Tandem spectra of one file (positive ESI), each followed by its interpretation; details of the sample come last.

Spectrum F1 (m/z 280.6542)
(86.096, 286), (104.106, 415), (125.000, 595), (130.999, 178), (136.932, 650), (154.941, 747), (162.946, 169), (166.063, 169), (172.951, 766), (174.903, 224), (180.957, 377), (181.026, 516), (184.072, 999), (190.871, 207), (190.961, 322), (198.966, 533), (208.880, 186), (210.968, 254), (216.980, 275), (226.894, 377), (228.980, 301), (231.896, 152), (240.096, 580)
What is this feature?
Formula: undetermined. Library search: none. Retention time: 13.2 min.

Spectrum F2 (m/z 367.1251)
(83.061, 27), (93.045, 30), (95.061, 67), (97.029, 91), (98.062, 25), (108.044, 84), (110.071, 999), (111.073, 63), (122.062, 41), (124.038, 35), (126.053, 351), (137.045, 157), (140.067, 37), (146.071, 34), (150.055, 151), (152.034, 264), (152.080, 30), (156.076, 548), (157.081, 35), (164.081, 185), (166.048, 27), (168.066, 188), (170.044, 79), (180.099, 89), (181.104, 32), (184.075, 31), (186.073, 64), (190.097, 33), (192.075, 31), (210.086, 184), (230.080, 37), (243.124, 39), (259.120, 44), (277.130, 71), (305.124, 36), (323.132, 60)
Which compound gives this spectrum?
Ion formula probably C15H19N4O7+. Confidence 0.54. Retention time: 0.5 min.
Fragment ions: 323.132 C14H19N4O5+ loss of CO2; 277.130 C13H17N4O3+ loss of C2H2O4; 259.120 C13H15N4O2+; 210.086 C9H12N3O3+; 186.073 C3H12N3O6+; 170.044 C7H8NO4+; 168.066 C8H10NO3+; 164.081 C8H10N3O+; 156.076 C6H10N3O2+; 152.034 C7H6NO3+; 150.055 C8H8NO2+; 110.071 C5H8N3+; 108.044 C6H6NO+; 97.029 C5H5O2+; 95.061 C5H7N2+

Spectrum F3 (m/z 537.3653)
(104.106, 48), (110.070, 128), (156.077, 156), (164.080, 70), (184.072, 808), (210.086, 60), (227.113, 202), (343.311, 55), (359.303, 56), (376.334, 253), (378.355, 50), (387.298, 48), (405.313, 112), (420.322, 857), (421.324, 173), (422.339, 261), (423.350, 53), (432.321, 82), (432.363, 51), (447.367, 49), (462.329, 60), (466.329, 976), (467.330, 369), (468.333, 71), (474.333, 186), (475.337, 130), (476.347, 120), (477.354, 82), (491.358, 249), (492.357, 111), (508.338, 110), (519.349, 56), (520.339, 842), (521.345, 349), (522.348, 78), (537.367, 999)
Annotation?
Losses from the precursor: NH3 to 520.339, CH2O2 to 491.358. Tentative formulas, best first: C28H49N4O6+ 0.67. The first would be C28H48N4O6 as [M+H]+. Under C28H49N4O6+: peaks explained: 520.339 C28H46N3O6+, 519.349 C28H47N4O5+, 508.338 C27H46N3O6+, 491.358 C27H47N4O4+, 476.347 C27H46N3O4+, 474.333 C27H44N3O4+, 462.329 C26H44N3O4+, 447.367 C26H47N4O2+, 432.321 C25H42N3O3+, 422.339 C24H44N3O3+, 420.322 C24H42N3O3+, 376.334 C23H42N3O+, 343.311 C23H39N2+, 227.113 C9H15N4O3+, 210.086 C9H12N3O3+, 164.080 C8H10N3O+, 110.070 C5H8N3+, 104.106 C5H14NO+. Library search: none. Retention time: 6.4 min.

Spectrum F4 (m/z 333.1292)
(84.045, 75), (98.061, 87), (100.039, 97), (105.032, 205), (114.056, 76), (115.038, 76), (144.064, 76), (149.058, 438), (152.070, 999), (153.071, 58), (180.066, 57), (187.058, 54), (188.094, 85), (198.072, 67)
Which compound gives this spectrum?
Low-mass fragments fit 115.038 C5H7O3+, 114.056 C5H8NO2+, 100.039 C4H6NO2+, 98.061 C5H8NO+, 84.045 C4H6NO+. Tentative formulas, best first: C13H21N2O8+ 0.49. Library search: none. Retention time: 1.2 min.

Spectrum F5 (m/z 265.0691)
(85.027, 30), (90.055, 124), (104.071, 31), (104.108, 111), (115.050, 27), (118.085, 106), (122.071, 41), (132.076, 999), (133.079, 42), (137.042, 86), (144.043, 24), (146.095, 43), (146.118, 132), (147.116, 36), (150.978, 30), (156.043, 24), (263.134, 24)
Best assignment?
Low-mass fragments fit 118.085 C5H12NO2+, 104.108 C5H14NO+, 90.055 C3H8NO2+. Formula: undetermined. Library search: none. Retention time: 0.3 min.

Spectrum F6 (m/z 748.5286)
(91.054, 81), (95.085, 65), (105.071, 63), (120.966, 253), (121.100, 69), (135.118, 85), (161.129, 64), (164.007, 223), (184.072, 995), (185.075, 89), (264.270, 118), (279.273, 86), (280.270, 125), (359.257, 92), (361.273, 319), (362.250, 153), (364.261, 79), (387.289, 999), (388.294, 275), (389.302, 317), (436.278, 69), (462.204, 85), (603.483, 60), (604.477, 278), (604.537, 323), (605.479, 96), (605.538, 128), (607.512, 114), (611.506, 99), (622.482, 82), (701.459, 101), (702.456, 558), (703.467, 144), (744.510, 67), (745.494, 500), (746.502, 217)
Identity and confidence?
Ion formula probably C43H75NO7P+. Confidence 0.80. Retention time: 11.1 min.
Fragment ions: 703.467 C41H68O7P+ loss of C2H7N; 611.506 C40H67O4+; 436.278 C21H43NO6P+; 389.302 C25H41O3+; 387.289 C25H39O3+; 362.250 C25H32NO+; 361.273 C23H37O3+; 359.257 C23H35O3+; 264.270 C18H34N+; 135.118 C10H15+; 121.100 C9H13+; 105.071 C8H9+; 95.085 C7H11+; 91.054 C7H7+

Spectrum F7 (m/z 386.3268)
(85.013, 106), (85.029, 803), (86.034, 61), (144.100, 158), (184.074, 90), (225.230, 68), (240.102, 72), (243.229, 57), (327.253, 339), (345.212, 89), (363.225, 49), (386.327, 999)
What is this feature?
Losses from the precursor: C3H9N to 327.253. Tentative formulas, best first: C22H44NO4+ 0.73. The first would be C22H43NO4 as [M+H]+. Under C22H44NO4+: fragment formulas: 327.253 C19H35O4+, 85.029 C4H5O2+. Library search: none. Retention time: 7.0 min.

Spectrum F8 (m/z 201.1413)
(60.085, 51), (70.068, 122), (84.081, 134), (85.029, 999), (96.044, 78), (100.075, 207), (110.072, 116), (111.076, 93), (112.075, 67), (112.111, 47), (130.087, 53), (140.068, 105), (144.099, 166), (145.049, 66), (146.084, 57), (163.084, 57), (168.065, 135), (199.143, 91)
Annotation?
Low-mass fragments fit 84.081 C5H10N+. Formula: undetermined. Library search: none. Retention time: 0.5 min.

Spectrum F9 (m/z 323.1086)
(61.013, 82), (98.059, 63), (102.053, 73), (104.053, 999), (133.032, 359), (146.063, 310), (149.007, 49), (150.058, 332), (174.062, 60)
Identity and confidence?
Likely CSCCC(NC(=O)C(CCSC)NC(C)=O)C(=O)O or a close isomer (C12H22N2O4S2, [M+H]+). Confidence 0.76. Retention time: 3.4 min.
Fragment ions: 150.058 C5H12NO2S+; 146.063 C6H12NOS+; 133.032 C5H9O2S+; 104.053 C4H10NS+; 98.059 C5H8NO+
Candidates for C12H22N2O4S2 [M+H]+, with the chance of each: 76% CSCCC(NC(=O)C(CCSC)NC(C)=O)C(=O)O; 24% none of these

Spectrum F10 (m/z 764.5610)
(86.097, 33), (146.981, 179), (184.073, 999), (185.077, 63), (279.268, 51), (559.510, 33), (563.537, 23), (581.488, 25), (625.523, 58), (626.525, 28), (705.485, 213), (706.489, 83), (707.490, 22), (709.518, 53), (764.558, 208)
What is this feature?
Ion formula probably C42H80NNaO7P+. Confidence 0.64. Retention time: 9.6 min.
Fragment ions: 764.558 C42H80NNaO7P+ precursor; 705.485 C39H71NaO7P+ loss of C3H9N; 279.268 C19H35O+; 146.981 C2H5NaO4P+

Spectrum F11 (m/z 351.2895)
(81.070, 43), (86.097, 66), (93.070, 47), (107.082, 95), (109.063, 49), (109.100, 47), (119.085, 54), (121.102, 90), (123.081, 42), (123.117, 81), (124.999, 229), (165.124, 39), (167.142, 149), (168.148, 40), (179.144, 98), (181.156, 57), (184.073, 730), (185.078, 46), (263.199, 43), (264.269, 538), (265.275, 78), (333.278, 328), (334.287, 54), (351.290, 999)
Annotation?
Losses from the precursor: H2O to 333.278. Low-mass fragments fit 123.117 C9H15+, 123.081 C8H11O+, 121.102 C9H13+, 93.070 C7H9+, 86.097 C5H12N+, 81.070 C6H9+. Formula: undetermined. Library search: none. Retention time: 9.2 min.

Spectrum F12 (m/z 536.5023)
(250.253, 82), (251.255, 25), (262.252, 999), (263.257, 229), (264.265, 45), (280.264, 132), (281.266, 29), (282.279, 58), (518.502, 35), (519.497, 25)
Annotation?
A weak lead: Cer 34:2;O2, C34H65NO3, [M+H]+. Confidence 0.54. Retention time: 10.9 min.
Fragment ions: 282.279 C18H36NO+; 280.264 C18H34NO+; 262.252 C18H32N+; 250.253 C17H32N+

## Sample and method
Source given for the study: food metagenome
MS platform: maXis
Extract: ethanol-water
Method: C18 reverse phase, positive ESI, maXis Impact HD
Material: food
Data set: GFOP - Food - Plate1-26;28
